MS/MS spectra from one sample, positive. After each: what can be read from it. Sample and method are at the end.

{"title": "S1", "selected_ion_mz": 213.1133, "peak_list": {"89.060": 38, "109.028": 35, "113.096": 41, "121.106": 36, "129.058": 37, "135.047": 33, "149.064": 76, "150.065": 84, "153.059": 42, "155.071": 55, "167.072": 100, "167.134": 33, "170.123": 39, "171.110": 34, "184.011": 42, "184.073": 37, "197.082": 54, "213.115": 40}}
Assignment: Losses from the precursor: C2H6O to 167.072. Fragments with one fitting formula: 89.060 C4H9O2+. Often a marker: 89.060 (polyethylene glycol unit); isomers are possible. No confident formula. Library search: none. Observed at 1.9 min.

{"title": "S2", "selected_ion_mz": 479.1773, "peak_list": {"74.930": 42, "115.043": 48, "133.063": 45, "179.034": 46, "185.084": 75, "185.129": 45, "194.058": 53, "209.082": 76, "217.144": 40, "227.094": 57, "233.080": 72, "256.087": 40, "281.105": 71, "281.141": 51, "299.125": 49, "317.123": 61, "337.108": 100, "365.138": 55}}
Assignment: Ion formula probably C20H31O13+. This scan alone may not settle the call. Observed at 1.9 min.

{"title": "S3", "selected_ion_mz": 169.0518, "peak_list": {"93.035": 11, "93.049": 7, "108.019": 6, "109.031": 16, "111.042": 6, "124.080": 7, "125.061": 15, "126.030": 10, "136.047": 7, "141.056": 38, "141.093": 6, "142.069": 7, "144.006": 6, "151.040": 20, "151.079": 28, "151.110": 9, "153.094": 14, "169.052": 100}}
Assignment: Ion formula probably C8H9O4+. Observed at 1.9 min.

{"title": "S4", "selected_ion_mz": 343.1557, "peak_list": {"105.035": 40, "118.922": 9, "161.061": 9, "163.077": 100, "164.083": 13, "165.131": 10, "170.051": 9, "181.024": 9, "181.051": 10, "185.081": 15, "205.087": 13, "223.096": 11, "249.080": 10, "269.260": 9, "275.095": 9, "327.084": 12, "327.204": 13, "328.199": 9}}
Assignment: [M+H]+ of C20H22O5; probably Di(propylene glycol) dibenzoate, CC(COCC(C)OC(=O)c1ccccc1)OC(=O)c1ccccc1 or a near isomer. Confidence 0.74. Observed at 2.0 min.
Ranked candidates for C20H22O5 [M+H]+: Di(propylene glycol) dibenzoate, CC(COCC(C)OC(=O)c1ccccc1)OC(=O)c1ccccc1, p=43%; 3-(3-benzoyloxypropoxy)propyl benzoate, O=C(OCCCOCCCOC(=O)c1ccccc1)c1ccccc1, p=6%; 2-(2-benzoyloxypropoxy)propyl benzoate, CC(COC(=O)c1ccccc1)OCC(C)OC(=O)c1ccccc1, p=6%; other, p=45%
Peaks: 275.095 C15H15O5+ (C5H8 lost); 249.080 C13H13O5+ (C7H10 lost); 223.096 C12H15O4+; 205.087 C12H13O3+; 185.081 C9H13O4+; 181.051 C9H9O4+; 163.077 C10H11O2+; 161.061 C10H9O2+; 105.035 C7H5O+

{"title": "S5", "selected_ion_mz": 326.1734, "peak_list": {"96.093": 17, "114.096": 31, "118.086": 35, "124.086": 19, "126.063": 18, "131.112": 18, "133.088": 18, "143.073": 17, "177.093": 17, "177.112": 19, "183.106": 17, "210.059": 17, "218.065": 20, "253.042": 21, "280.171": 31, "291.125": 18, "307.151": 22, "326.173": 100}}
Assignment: Ion formula probably C15H24N3O5+. The call may need more than this one scan. Confidence 0.65. Observed at 1.9 min.
Peaks: 326.173 C15H24N3O5+ (precursor); 280.171 C14H22N3O3+ (CH2O2 lost); 177.093 C11H13O2+; 143.073 C7H11O3+; 133.088 C6H13O3+; 124.086 C6H10N3+; 118.086 C5H12NO2+

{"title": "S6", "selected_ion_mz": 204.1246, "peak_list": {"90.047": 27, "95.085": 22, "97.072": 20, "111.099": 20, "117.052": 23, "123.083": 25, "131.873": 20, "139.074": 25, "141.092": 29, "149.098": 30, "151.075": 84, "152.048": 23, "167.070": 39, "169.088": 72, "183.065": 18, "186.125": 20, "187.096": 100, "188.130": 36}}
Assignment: Ion formula C9H18NO4+; adduct and structure open. Observed at 1.9 min.

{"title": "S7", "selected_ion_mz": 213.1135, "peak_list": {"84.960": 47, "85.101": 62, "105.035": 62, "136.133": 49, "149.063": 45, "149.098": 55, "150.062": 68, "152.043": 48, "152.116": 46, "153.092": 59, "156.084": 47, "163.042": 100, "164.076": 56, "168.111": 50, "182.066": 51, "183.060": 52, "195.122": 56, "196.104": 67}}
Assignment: Ion formula probably C11H17O4+. This scan alone may not settle the call. Much of the strong signal is not assigned to this ion. Observed at 1.9 min.

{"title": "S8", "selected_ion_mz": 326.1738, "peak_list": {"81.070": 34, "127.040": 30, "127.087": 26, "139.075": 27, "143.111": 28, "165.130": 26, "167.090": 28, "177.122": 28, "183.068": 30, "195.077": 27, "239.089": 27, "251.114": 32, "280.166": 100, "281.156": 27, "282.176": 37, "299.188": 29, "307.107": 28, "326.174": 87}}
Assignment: No confident formula. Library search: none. Observed at 1.9 min.

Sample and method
Source: Homo sapiens
Mass spectrometer: maXis
Study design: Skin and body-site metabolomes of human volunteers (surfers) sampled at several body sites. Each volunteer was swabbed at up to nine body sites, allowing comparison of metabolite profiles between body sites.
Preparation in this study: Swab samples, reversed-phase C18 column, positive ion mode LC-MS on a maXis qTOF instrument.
Sample metadata: method: C18 column, positive mode, maXis; material: swab, eye
Study: Surferbiome Morocco
Keywords: surferbiome, americangut
